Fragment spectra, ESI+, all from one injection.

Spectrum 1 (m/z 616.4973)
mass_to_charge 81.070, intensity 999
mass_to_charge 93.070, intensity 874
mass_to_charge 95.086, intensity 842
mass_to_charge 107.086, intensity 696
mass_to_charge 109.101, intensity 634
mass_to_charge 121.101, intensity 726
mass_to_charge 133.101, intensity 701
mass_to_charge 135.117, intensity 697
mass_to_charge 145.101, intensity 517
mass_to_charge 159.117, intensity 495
Ion C38H66NO5+, likely [M+NH4]+ of C38H62O5; structure open. RT 6.3 min.
Fragment ions: 81.070 = C6H9+; 93.070 = C7H9+; 95.086 = C7H11+; 107.086 = C8H11+; 109.101 = C8H13+; 121.101 = C9H13+; 133.101 = C10H13+; 135.117 = C10H15+; 145.101 = C11H13+; 159.117 = C12H15+

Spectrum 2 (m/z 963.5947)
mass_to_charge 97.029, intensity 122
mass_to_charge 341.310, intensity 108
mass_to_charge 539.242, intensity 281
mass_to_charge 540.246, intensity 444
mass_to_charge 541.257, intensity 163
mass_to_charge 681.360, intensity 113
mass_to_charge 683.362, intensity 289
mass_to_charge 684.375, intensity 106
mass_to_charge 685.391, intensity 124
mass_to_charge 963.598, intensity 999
Small ions: 97.029 C5H5O2+. RT 6.5 min.

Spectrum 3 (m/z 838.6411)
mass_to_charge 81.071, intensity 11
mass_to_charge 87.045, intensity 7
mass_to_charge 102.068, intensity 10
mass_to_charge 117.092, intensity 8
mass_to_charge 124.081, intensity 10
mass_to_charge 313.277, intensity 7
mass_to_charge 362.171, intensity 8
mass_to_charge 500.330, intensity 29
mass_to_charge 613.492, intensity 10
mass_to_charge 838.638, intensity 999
Small ions: 87.045 C4H7O2+, 81.071 C6H9+. RT 6.3 min.

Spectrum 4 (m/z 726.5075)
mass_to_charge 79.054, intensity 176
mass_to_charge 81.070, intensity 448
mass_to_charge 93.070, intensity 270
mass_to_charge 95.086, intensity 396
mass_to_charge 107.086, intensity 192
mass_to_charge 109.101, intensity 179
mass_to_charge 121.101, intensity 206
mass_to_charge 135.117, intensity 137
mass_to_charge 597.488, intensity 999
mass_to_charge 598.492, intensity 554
[M+NH4]+ of C40H69O8P; a weak lead is CCC=CCC=CCC=CCCCCCCCC(=O)OC(COC(=O)CCCCCCCC=CCC=CCCCCC)COP(=O)(O)OC or something close to it. Class: Glycerophospholipids. RT 6.4 min.
Fragment ions: 79.054 = C6H7+; 81.070 = C6H9+; 93.070 = C7H9+; 95.086 = C7H11+; 107.086 = C8H11+; 109.101 = C8H13+; 121.101 = C9H13+; 135.117 = C10H15+
Ranked candidates for C40H69O8P [M+NH4]+: CCC=CCC=CCC=CCCCCCCCC(=O)OC(COC(=O)CCCCCCCC=CCC=CCCCCC)COP(=O)(O)OC 0.65; CCC=CCC=CCC=CCCCCCCCCCC(=O)OC(COC(=O)CCCCCCCC=CCC=CCCC)COP(=O)(O)OC 0.04; not listed 0.31

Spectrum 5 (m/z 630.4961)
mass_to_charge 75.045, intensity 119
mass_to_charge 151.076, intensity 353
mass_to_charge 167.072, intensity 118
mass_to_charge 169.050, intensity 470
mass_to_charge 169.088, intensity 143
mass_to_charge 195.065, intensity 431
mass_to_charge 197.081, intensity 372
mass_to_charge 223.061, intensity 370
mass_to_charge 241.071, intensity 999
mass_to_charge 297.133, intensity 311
Ion C35H68NO8+, likely [M+NH4]+ of C35H64O8; structure open. RT 6.5 min.
Fragment ions: 151.076 = C9H11O2+; 167.072 = C12H9N+•; 169.050 = C8H9O4+; 169.088 = C12H11N+•; 195.065 = C10H11O4+; 197.081 = C10H13O4+; 223.061 = C11H11O5+; 241.071 = C11H13O6+; 297.133 = C15H21O6+

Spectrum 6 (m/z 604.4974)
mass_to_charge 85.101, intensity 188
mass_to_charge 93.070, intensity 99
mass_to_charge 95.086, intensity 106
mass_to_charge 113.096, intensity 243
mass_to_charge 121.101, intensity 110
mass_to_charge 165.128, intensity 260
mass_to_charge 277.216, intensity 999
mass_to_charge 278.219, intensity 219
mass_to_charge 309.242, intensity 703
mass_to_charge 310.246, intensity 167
Ion C37H66NO5+, likely [M+NH4]+ of C37H62O5; structure open. RT 6.6 min.
Fragment ions: 85.101 = C6H13+; 93.070 = C7H9+; 95.086 = C7H11+; 113.096 = C7H13O+; 121.101 = C9H13+; 165.128 = C11H17O+; 277.216 = C18H29O2+; 309.242 = C19H33O3+

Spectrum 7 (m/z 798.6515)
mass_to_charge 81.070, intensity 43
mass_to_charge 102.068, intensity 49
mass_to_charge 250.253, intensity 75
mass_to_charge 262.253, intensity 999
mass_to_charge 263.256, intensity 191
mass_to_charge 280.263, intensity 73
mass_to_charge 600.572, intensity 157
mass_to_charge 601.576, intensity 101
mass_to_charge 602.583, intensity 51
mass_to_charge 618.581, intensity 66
Tentatively the lipid HexCer 40:2;O3 (C46H87NO9, [M+H]+). RT 6.6 min.
Fragment ions: 81.070 = C6H9+; 250.253 = C17H32N+; 262.253 = C18H32N+; 280.263 = C18H34NO+; 600.572 = C40H74NO2+; 601.576 = C37H77O5+; 618.581 = C40H76NO3+

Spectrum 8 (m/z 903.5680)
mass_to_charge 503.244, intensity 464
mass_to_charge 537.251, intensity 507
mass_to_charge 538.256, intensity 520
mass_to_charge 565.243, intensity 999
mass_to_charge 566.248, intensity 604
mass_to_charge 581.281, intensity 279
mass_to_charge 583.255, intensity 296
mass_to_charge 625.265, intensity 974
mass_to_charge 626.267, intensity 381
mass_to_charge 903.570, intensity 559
No annotation. RT 6.3 min.

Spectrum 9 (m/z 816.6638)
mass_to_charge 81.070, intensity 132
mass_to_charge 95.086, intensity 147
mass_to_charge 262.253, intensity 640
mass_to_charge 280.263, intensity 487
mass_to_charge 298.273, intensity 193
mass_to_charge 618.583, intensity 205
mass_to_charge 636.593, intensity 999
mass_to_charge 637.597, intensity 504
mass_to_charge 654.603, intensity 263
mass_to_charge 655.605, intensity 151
Small ions: 95.086 C7H11+, 81.070 C6H9+. RT 6.3 min.

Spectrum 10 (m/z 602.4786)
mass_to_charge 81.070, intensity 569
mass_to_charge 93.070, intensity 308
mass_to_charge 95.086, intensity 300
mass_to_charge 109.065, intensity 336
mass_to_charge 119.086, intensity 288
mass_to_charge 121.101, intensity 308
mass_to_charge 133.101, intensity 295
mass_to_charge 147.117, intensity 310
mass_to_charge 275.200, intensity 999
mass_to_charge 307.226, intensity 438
Best ion formula, uncertain: C37H64NO5+. RT 6.4 min.
Fragment ions: 81.070 = C6H9+; 93.070 = C7H9+; 95.086 = C7H11+; 109.065 = C7H9O+; 119.086 = C9H11+; 121.101 = C9H13+; 133.101 = C10H13+; 147.117 = C11H15+; 275.200 = C18H27O2+; 307.226 = C19H31O3+

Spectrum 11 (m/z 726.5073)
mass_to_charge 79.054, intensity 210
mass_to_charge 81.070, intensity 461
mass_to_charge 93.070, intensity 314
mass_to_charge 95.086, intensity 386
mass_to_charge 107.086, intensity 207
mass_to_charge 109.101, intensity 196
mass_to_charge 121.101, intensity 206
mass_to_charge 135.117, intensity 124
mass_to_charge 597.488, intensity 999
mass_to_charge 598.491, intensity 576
[M+NH4]+ of C40H69O8P; a weak lead is CCC=CCC=CCC=CCCCCCCCC(=O)OC(COC(=O)CCCCCCCC=CCC=CCCCCC)COP(=O)(O)OC or something close to it. RT 6.3 min.
Fragment ions: 79.054 = C6H7+; 81.070 = C6H9+; 93.070 = C7H9+; 95.086 = C7H11+; 107.086 = C8H11+; 109.101 = C8H13+; 121.101 = C9H13+; 135.117 = C10H15+
Ranked candidates for C40H69O8P [M+NH4]+: CCC=CCC=CCC=CCCCCCCCC(=O)OC(COC(=O)CCCCCCCC=CCC=CCCCCC)COP(=O)(O)OC 0.65; CCC=CCC=CCC=CCCCCCCCCCC(=O)OC(COC(=O)CCCCCCCC=CCC=CCCC)COP(=O)(O)OC 0.04; not listed 0.31

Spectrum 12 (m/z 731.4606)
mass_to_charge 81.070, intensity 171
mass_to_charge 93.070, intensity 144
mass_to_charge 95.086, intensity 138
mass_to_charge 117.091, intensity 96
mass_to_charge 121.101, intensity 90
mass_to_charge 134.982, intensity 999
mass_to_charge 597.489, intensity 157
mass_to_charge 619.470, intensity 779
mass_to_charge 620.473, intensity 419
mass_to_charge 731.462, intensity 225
Small ions: 121.101 C9H13+, 95.086 C7H11+, 93.070 C7H9+, 81.070 C6H9+. RT 6.1 min.

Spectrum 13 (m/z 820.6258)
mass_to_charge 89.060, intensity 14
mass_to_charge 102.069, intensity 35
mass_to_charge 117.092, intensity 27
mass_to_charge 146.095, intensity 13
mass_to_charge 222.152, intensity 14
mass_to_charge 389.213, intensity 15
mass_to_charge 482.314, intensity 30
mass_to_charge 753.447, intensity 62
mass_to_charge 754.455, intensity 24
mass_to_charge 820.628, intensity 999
Small ions: 89.060 C4H9O2+. RT 6.6 min.

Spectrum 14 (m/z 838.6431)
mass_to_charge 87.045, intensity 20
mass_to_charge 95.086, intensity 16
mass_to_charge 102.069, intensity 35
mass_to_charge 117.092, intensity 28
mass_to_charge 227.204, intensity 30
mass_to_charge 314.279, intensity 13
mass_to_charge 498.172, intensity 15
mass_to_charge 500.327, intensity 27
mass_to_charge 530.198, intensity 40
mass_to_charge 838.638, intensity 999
Small ions: 95.086 C7H11+, 87.045 C4H7O2+. RT 6.4 min.

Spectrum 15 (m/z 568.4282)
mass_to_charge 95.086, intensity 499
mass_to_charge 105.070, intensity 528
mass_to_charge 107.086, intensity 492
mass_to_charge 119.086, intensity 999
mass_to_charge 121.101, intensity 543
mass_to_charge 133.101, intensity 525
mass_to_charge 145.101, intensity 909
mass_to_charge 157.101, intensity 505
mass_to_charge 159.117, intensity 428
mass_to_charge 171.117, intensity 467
Ranked ion formulas (unconfirmed): C36H59NO2P+ 0.09. Small ions: 171.117 C13H15+, 159.117 C12H15+, 157.101 C12H13+, 145.101 C11H13+, 133.101 C10H13+, 121.101 C9H13+, 119.086 C9H11+, 107.086 C8H11+, 105.070 C8H9+, 95.086 C7H11+. RT 6.1 min.

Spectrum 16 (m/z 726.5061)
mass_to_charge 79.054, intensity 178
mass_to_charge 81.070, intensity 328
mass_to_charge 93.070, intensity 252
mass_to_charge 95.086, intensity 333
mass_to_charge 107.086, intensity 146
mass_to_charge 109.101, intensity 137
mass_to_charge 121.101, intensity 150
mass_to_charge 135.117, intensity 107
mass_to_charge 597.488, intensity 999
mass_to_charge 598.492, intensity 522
[M+NH4]+ of C40H69O8P; a weak lead is CCC=CCC=CCC=CCCCCCCCC(=O)OC(COC(=O)CCCCCCCC=CCC=CCCCCC)COP(=O)(O)OC or something close to it. Class: Glycerophospholipids. RT 6.5 min.
Fragment ions: 79.054 = C6H7+; 81.070 = C6H9+; 93.070 = C7H9+; 95.086 = C7H11+; 107.086 = C8H11+; 109.101 = C8H13+; 121.101 = C9H13+; 135.117 = C10H15+
Ranked candidates for C40H69O8P [M+NH4]+: CCC=CCC=CCC=CCCCCCCCC(=O)OC(COC(=O)CCCCCCCC=CCC=CCCCCC)COP(=O)(O)OC 0.65; CCC=CCC=CCC=CCCCCCCCCCC(=O)OC(COC(=O)CCCCCCCC=CCC=CCCC)COP(=O)(O)OC 0.04; not listed 0.31

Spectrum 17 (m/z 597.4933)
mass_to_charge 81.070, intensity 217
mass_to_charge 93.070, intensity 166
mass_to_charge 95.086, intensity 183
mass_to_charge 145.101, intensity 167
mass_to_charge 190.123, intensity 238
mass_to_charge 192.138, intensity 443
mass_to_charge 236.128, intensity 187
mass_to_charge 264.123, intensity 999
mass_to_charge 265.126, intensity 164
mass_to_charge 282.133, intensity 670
Small ions: 145.101 C11H13+, 95.086 C7H11+, 93.070 C7H9+, 81.070 C6H9+. RT 6.2 min.

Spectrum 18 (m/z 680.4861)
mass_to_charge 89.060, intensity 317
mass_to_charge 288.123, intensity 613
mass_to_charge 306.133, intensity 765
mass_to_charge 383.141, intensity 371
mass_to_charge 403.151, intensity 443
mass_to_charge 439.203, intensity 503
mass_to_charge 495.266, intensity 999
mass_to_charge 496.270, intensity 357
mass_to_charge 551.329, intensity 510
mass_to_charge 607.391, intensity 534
Small ions: 89.060 C4H9O2+. RT 6.1 min.

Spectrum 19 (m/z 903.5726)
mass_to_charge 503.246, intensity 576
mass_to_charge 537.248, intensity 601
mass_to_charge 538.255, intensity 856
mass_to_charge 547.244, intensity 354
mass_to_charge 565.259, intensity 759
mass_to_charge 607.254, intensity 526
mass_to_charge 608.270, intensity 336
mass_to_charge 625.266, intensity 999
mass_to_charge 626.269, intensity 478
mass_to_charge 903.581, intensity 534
Unassigned. RT 6.6 min.

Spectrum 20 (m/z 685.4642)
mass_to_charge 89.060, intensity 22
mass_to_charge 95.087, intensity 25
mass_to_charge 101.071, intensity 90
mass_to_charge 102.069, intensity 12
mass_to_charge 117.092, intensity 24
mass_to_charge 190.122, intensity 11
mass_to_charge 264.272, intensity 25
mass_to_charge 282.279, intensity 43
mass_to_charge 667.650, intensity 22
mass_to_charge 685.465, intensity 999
Small ions: 101.071 C4H9N2O+, 95.087 C7H11+, 89.060 C4H9O2+. RT 6.4 min.

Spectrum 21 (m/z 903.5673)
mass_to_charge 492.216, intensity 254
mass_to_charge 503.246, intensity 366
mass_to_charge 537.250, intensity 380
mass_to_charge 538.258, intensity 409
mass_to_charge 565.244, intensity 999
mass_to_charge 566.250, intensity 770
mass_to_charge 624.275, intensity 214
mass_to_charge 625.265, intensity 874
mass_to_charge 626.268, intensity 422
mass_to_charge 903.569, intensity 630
Ion C55H75N4O7+, likely [M+H]+ of C55H74N4O7; structure open. Class: Tetrapyrroles and derivatives. RT 6.4 min.
Fragment ions: 537.250 = C32H33N4O4+; 565.244 = C33H33N4O5+; 566.250 = C33H34N4O5+•; 625.265 = C35H37N4O7+; 903.569 = C55H75N4O7+ (precursor)
Ranked candidates for C55H74N4O7 [M+H]+: C=Cc1c(C)c2cc3nc(c4c5nc(cc6[nH]c(cc1[nH]2)c(C)c6CC)C(C)=C5C(=O)OC4(O)C(=O)OC)C(CCC(=O)OCC=C(C)CCCC(C)CCCC(C)CCCC(C)C)C3C 0.09; CCC1=C(C)C2=NC1=CC1=C(C)C3=C(O)C(O)(C(=O)OC)C(=C4NC(=CC5=NC(=C2)C(C(C)=O)=C5C)C(C)C4CCC(=O)OCC=C(C)CCCC(C)CCCC(C)CCCC(C)C)C3=N1 0.07; not listed 0.84

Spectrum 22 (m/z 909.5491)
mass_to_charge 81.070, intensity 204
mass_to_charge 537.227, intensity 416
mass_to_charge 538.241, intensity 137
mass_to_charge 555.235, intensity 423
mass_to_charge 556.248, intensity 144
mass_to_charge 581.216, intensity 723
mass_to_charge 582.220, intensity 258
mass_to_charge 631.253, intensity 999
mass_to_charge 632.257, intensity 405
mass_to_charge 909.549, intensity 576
Ion C55H74N4NaO6+, likely [M+Na]+ of C55H74N4O6; structure open. Class: Tetrapyrroles and derivatives. Another ion of the same compound would help confirm this. RT 6.4 min.
Fragment ions: 81.070 = C6H9+; 538.241 = C31H35N2NaO5+•; 555.235 = C33H32N4NaO3+; 581.216 = C34H30N4NaO4+; 909.549 = C55H74N4NaO6+ (precursor)

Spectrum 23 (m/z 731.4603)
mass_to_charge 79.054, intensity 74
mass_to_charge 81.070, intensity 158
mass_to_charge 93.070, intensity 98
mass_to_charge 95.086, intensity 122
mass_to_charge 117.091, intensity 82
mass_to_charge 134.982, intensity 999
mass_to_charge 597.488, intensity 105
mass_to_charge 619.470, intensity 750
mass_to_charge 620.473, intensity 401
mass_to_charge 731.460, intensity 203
Small ions: 95.086 C7H11+, 93.070 C7H9+, 81.070 C6H9+, 79.054 C6H7+. RT 6.3 min.

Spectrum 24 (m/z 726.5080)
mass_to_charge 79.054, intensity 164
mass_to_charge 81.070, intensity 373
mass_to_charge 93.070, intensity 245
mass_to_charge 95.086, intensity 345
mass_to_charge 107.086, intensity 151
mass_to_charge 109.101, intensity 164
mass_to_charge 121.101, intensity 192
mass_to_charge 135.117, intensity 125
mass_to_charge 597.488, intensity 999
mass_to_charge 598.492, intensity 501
[M+NH4]+ of C40H69O8P; a weak lead is CCC=CCC=CCC=CCCCCCCCC(=O)OC(COC(=O)CCCCCCCC=CCC=CCCCCC)COP(=O)(O)OC or something close to it. Class: Glycerophospholipids. RT 6.2 min.
Fragment ions: 79.054 = C6H7+; 81.070 = C6H9+; 93.070 = C7H9+; 95.086 = C7H11+; 107.086 = C8H11+; 109.101 = C8H13+; 121.101 = C9H13+; 135.117 = C10H15+
Ranked candidates for C40H69O8P [M+NH4]+: CCC=CCC=CCC=CCCCCCCCC(=O)OC(COC(=O)CCCCCCCC=CCC=CCCCCC)COP(=O)(O)OC 0.65; CCC=CCC=CCC=CCCCCCCCCCC(=O)OC(COC(=O)CCCCCCCC=CCC=CCCC)COP(=O)(O)OC 0.04; not listed 0.31

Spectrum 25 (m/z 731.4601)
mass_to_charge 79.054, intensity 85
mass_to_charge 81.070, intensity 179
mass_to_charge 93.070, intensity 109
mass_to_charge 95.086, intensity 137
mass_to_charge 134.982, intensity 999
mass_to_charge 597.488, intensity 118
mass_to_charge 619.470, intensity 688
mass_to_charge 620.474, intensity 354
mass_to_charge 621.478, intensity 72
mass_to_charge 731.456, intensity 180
Small ions: 95.086 C7H11+, 93.070 C7H9+, 81.070 C6H9+, 79.054 C6H7+. RT 6.2 min.

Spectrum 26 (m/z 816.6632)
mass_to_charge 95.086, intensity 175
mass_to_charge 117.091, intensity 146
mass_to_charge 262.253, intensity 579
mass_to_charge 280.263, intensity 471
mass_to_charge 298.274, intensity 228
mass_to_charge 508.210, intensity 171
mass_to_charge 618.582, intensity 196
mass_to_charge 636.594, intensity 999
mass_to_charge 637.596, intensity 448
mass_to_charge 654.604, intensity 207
Small ions: 95.086 C7H11+. RT 6.4 min.

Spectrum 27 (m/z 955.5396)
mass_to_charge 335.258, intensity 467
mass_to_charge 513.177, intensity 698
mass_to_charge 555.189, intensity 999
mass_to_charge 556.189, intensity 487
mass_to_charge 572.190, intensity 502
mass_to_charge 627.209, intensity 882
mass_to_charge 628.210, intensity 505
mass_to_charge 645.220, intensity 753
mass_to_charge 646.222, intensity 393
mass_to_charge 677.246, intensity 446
No confident match or formula. RT 6.3 min.

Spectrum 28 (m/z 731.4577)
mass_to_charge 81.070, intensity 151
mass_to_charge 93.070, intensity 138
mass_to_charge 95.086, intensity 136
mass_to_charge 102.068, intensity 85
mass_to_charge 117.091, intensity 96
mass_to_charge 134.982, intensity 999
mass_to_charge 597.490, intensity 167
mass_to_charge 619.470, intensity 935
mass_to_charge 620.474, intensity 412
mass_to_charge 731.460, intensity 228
Ion C40H69NaO8P+, likely [M+Na]+ of C40H69O8P; structure open. Class: Glycerophospholipids. A better scan would help confirm this. RT 6.4 min.
Fragment ions: 81.070 = C6H9+; 93.070 = C7H9+; 95.086 = C7H11+; 117.091 = C6H13O2+; 134.982 = CH5NaO4P+; 597.490 = C39H65O4+; 731.460 = C40H69NaO8P+ (precursor)
Ranked candidates for C40H69O8P [M+Na]+: CCC=CCC=CCC=CCCCCCCCC(=O)OC(COC(=O)CCCCCCCC=CCC=CCCCCC)COP(=O)(O)OC 0.30; CCC=CCC=CCC=CCCCCCCCCCC(=O)OC(COC(=O)CCCCCCCC=CCC=CCCC)COP(=O)(O)OC 0.09; CCC=CCC=CCC=CCC=CCCCCCCCCC(=O)OC(COC(=O)CCCCCCCC=CCCCC)COP(=O)(O)OC 0.04; CCC=CCC=CCC=CCCCCCC(=O)OC(COC(=O)CCCCCCCCCC=CCC=CCCCCC)COP(=O)(O)OC 0.04; not listed 0.53

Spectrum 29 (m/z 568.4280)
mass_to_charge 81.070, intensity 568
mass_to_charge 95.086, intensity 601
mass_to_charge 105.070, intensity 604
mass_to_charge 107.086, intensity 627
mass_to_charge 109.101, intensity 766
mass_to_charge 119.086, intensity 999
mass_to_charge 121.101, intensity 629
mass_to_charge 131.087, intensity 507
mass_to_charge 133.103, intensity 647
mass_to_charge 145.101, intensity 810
Small ions: 145.101 C11H13+, 121.101 C9H13+, 119.086 C9H11+, 109.101 C8H13+, 107.086 C8H11+, 105.070 C8H9+, 95.086 C7H11+, 81.070 C6H9+. RT 6.2 min.

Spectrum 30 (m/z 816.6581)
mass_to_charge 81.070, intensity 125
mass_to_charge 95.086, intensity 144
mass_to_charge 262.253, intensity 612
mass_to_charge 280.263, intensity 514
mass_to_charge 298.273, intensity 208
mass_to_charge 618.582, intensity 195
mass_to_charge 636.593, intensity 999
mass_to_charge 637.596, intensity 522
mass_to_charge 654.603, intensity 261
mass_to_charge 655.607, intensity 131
Ion C46H90NO10+, likely [M+H]+ of C46H89NO10; structure open. RT 6.1 min.
Fragment ions: 81.070 = C6H9+; 95.086 = C7H11+; 262.253 = C18H32N+; 280.263 = C18H34NO+; 298.273 = C18H36NO2+; 618.582 = C40H76NO3+; 636.593 = C40H78NO4+; 654.603 = C40H80NO5+; 655.607 = C44H79O3+

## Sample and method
Sample origin: Zea mays with Bacillus subtilis
Mass spectrometer: Q-Exactive
Preparation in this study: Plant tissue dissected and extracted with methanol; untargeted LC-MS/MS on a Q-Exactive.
Material: corn plant tissue
Treatment: Bacillus subtilis inoculation
Extract: methanol
Title: Corn-Bacillus Interaction V
